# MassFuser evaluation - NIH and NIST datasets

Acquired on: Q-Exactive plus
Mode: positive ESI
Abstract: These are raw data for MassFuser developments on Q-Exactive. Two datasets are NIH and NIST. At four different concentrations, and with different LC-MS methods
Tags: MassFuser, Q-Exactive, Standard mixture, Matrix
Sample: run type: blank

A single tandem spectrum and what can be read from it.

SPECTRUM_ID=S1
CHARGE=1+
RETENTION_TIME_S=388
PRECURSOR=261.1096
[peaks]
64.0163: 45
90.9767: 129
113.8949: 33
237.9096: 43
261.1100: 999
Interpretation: Ion formula probably C13H18NaO4+.
